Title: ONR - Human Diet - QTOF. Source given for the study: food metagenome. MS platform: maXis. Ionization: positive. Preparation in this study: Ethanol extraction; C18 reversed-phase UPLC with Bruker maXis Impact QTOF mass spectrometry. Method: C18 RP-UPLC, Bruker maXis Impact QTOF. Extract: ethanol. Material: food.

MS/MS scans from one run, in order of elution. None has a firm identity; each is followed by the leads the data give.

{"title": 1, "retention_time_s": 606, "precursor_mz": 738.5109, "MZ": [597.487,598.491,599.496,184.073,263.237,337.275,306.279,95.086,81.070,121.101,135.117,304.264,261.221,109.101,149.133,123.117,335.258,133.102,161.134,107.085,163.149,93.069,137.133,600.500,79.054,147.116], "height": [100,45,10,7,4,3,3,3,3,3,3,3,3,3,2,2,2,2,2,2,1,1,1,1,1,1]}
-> Composition C41H73NO8P+; not identified further.

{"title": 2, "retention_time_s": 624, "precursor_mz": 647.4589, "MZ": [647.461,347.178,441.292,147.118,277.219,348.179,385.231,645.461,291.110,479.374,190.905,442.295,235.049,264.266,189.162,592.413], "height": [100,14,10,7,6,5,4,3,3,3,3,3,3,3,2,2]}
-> Best ion formula, uncertain: C42H64O3P+. This scan alone may not settle the call.

{"title": 3, "retention_time_s": 629, "precursor_mz": 718.5825, "MZ": [538.520,539.523,556.530,266.285,184.074,284.296,308.295,272.260,520.513,306.279,557.535,285.301,540.520,267.289,254.284,309.297,313.276,575.499,307.285,521.513,577.526,599.506,109.099,541.539,185.077,302.304,716.518,305.268], "height": [100,32,21,20,18,18,16,13,12,11,10,6,5,5,4,4,4,4,3,3,2,2,2,2,2,2,2,2], "assignment": ["C34H68NO3+","","C34H70NO4+","C18H36N+","","C18H38NO+","C20H38NO+","C16H34NO2+","","C20H36NO+","","","","","C17H36N+","","","","","","","","","","","","",""]}
-> Tentatively the lipid HexCer 34:0;O3 (C40H79NO9, [M+H]+).

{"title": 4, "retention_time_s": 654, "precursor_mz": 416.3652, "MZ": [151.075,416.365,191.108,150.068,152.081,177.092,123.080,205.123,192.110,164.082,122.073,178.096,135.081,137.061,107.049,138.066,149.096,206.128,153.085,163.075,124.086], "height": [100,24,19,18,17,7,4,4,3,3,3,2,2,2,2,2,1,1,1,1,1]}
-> Tentative formulas, best first: C24H51NO2P+ 0.09.

{"title": 5, "retention_time_s": 668, "precursor_mz": 429.3740, "MZ": [165.091,205.123,177.090,163.112,191.105,166.094,149.096,429.380,219.139,233.153,167.069,137.097,107.085,201.128,163.078,187.110], "height": [100,23,21,20,19,14,13,11,11,10,5,5,5,5,4,4], "assignment": ["C10H13O2+","C13H17O2+","","C11H15O+","","","C10H13O+","","","","","C9H13O+","C8H11+","C14H17O+","",""]}
-> Composition C29H49O2+; not identified further. Class: Prenol lipids. This scan alone may not settle the call.
Possible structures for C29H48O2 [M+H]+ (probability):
C=C(C)CCCC(C)CCCC(C)CCCC1(C)CCc2c(C)c(O)c(C)c(C)c2O1: 0.30
C=C(C)C(CCC(C)CCCC(C)C)CCC1(C)CCc2c(C)c(O)c(C)c(C)c2O1: 0.03
something else: 0.67

{"title": 6, "retention_time_s": 671, "precursor_mz": 509.5050, "MZ": [254.249,282.280,310.311,226.216,281.295,283.283,255.251,253.264,299.306,271.274,311.314,300.309,272.279,256.260,327.334,243.244,509.503,284.288,227.222,309.327,225.232,507.324,228.233], "height": [100,94,21,20,19,18,16,16,15,15,6,5,5,4,4,4,3,3,3,3,2,2,1], "assignment": ["C16H32NO+","C18H36NO+","C20H40NO+","C14H28NO+","C18H37N2+","","","C16H33N2+","C18H39N2O+","C16H35N2O+","","","","","","","C32H65N2O2+ precursor","","","","","",""]}
-> [M+H]+ of C32H64N2O2; a weak lead is N-[2-(tetradecanoylamino)ethyl]hexadecanamide, CCCCCCCCCCCCCCCC(=O)NCCNC(=O)CCCCCCCCCCCCC or something close to it. Class: Fatty Acyls.
Possible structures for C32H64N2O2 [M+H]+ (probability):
N-[2-(tetradecanoylamino)ethyl]hexadecanamide, CCCCCCCCCCCCCCCC(=O)NCCNC(=O)CCCCCCCCCCCCC: 0.50
something else: 0.50

{"title": 7, "retention_time_s": 674, "precursor_mz": 772.6293, "MZ": [592.567,593.567,610.578,282.280,611.580,184.072,264.272,328.316,594.579,574.561,612.587,329.323,300.290,247.242,283.285,107.087,265.273], "height": [100,46,45,26,22,17,17,11,8,8,6,6,5,5,4,4,3], "assignment": ["C38H74NO3+","C42H73O+","C38H76NO4+","C18H36NO+","","","","","","","","","C18H38NO2+","C18H31+","","",""]}
-> Likely formula C44H85NO9 ([M+H]+, ion C44H86NO9+). Class: Sphingolipids.

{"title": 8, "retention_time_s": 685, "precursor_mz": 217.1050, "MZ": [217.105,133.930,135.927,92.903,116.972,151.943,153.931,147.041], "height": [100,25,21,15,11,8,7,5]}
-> Reads as inorganic or metal-containing ion. This scan alone may not settle the call.

{"title": 9, "retention_time_s": 687, "precursor_mz": 586.5200, "MZ": [306.280,307.282,324.289,325.291,308.294,558.023,117.960,583.480,109.097,280.258,173.079,263.234,83.085], "height": [100,27,24,8,6,5,4,4,3,3,2,2,2], "assignment": ["C20H36NO+","","C20H38NO2+","","C20H38NO+","","","","","","","",""]}
-> Likely formula C38H67NO3 ([M+H]+, ion C38H68NO3+). Class: Fatty Acyls.
Possible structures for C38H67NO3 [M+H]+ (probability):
CCCCCC=CCC=CCCCCCCCC(=O)NCCOC(=O)CCCCCCCC=CCC=CCCCCC (in silico): 0.17
CCCCCC=CCC=CCCCCCCCC(=O)N(CCO)C(=O)CCCCCCCC=CCC=CCCCCC: 0.14
something else: 0.69

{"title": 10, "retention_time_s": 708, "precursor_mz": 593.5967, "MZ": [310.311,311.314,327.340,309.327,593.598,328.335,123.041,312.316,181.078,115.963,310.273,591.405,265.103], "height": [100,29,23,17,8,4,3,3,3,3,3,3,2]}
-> Tentative formulas, best first: C38H77N2O2+ 0.24.

{"title": 11, "retention_time_s": 719, "precursor_mz": 537.5358, "MZ": [282.280,299.305,283.283,281.296,300.310,537.535,284.284,310.310,254.251], "height": [100,20,19,16,3,2,2,1,1], "assignment": ["C18H36NO+","C18H39N2O+","","C18H37N2+","","C34H69N2O2+ precursor","","",""]}
-> [M+H]+ of C34H68N2O2; a weak lead is N-[2-(hexadecanoylamino)ethyl]hexadecanamide, CCCCCCCCCCCCCCCC(=O)NCCNC(=O)CCCCCCCCCCCCCCC or something close to it. Class: Fatty Acyls.
Possible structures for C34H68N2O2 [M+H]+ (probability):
N-[2-(hexadecanoylamino)ethyl]hexadecanamide, CCCCCCCCCCCCCCCC(=O)NCCNC(=O)CCCCCCCCCCCCCCC: 0.68
something else: 0.32

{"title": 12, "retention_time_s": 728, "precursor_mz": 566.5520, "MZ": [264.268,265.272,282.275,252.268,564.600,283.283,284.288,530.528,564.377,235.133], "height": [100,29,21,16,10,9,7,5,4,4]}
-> Best ion formula, uncertain: C36H72NO3+. This ion alone may not settle the call.

{"title": 13, "retention_time_s": 783, "precursor_mz": 565.5677, "MZ": [310.312,282.279,327.339,299.306,311.316,283.284,281.296,309.326,565.563,563.381,284.290,328.343,300.312,312.320,563.301,310.244,137.058,323.144], "height": [100,96,29,28,27,22,22,18,12,8,6,6,5,5,3,2,2,2], "assignment": ["C20H40NO+","C18H36NO+","C20H43N2O+","C18H39N2O+","","","C18H37N2+","C20H41N2+","C36H73N2O2+ precursor","","","","","","","","",""]}
-> [M+H]+ of C36H72N2O2; a weak lead is N-[2-(hexadecanoylamino)ethyl]octadecanamide, CCCCCCCCCCCCCCCCCC(=O)NCCNC(=O)CCCCCCCCCCCCCCC or something close to it. Class: Fatty Acyls.
Possible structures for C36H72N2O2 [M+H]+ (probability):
N-[2-(hexadecanoylamino)ethyl]octadecanamide, CCCCCCCCCCCCCCCCCC(=O)NCCNC(=O)CCCCCCCCCCCCCCC: 0.43
something else: 0.57

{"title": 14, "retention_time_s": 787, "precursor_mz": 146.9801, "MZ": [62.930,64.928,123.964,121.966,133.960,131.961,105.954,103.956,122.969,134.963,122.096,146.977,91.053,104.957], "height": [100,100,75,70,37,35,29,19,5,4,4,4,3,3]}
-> Reads as inorganic or metal-containing ion.

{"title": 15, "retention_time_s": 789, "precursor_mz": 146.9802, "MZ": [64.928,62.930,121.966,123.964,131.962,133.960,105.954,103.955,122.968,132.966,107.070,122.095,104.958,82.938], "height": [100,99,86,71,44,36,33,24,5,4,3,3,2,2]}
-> Reads as inorganic or metal-containing ion.

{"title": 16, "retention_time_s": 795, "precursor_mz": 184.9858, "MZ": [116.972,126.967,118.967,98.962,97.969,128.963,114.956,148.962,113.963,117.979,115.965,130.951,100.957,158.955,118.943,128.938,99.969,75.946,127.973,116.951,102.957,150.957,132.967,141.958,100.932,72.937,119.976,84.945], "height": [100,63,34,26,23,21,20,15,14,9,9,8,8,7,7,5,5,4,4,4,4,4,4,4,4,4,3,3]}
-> Reads as inorganic or metal-containing ion.

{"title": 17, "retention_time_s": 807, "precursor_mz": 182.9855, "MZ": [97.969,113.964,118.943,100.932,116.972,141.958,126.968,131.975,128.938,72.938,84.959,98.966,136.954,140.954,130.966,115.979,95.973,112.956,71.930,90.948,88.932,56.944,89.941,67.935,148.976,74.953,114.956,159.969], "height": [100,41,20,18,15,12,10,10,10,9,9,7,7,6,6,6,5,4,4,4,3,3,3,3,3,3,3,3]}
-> Reads as inorganic or metal-containing ion.
